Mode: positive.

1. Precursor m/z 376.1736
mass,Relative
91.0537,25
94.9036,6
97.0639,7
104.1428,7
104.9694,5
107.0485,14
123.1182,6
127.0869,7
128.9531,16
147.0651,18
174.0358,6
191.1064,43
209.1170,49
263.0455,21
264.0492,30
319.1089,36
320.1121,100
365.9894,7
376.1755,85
Best ion formula, uncertain: C20H26NO6+. This scan alone may not settle the call. (p = 0.81). RT = 4.8 min.
Peak assignments: 376.1755 C20H26NO6+ (precursor); 320.1121 C16H18NO6+; 264.0492 C12H10NO6+; 209.1170 C12H17O3+; 191.1064 C12H15O2+; 147.0651 C6H11O4+; 107.0485 C7H7O+; 97.0639 C6H9O+; 91.0537 C7H7+

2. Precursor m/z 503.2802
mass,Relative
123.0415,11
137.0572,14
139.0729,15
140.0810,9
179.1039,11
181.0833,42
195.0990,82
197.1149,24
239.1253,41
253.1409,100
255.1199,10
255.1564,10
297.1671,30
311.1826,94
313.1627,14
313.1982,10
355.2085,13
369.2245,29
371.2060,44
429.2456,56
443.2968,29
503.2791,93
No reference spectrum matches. Candidate ion formulas, none certain: C23H44NaO10+ (94% of fragment height). Low-mass fragments fit 140.0810 C6H10N3O+. RT = 4.9 min

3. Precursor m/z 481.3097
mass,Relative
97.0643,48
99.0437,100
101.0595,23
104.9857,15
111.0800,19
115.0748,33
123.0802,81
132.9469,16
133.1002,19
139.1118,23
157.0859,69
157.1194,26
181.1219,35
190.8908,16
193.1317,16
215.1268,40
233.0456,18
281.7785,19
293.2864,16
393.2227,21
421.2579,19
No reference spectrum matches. No confident formula. Low-mass fragments fit 157.0859 C8H13O3+, 139.1118 C9H15O+, 123.0802 C8H11O+, 111.0800 C7H11O+, 101.0595 C5H9O2+, 99.0437 C5H7O2+. RT = 4.9 min

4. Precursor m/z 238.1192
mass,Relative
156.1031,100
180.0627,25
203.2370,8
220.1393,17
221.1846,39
The ion is C11H21KNO2+. This ion alone may not settle the call. RT = 5.0 min

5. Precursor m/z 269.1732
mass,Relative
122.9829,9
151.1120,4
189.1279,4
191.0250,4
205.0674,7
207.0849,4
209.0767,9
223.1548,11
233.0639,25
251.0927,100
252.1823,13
The ion is C15H25O4+. This scan alone may not settle the call. Much of the strong signal is not assigned to this ion. RT = 5.2 min

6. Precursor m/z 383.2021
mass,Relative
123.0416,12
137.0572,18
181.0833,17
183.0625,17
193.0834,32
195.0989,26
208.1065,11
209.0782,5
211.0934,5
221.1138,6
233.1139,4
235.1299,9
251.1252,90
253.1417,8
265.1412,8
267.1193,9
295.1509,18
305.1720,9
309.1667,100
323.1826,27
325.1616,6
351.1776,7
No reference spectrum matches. Candidate ion formulas, none certain: C18H32NaO7+ (100% of fragment height). Precursor loses C2H4O2 to 323.1826. RT = 5.2 min

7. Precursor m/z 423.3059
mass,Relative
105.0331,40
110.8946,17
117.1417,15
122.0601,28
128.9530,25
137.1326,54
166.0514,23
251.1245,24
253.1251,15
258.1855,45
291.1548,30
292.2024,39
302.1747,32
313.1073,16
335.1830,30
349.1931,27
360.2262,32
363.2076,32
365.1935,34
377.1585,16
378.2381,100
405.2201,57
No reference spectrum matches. No confident formula. Low-mass fragments fit 137.1326 C10H17+, 122.0601 C7H8NO+. RT = 5.2 min

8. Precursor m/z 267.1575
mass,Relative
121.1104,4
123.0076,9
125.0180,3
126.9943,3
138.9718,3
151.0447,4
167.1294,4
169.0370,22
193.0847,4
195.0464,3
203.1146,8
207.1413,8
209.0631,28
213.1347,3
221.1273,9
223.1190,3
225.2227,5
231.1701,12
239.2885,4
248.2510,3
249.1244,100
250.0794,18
The ion is C15H23O4+. This scan alone may not settle the call. Much of the strong signal is not assigned to this ion. RT = 5.5 min

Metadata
Source: Homo sapiens
Instrument: LTQ Orbitrap Velos
Run details: treatment: MERS-CoV delta35 mutant infection; material: Calu-3 2B4 cells; time: 7 hours; method: lipidomics, positive mode
Project: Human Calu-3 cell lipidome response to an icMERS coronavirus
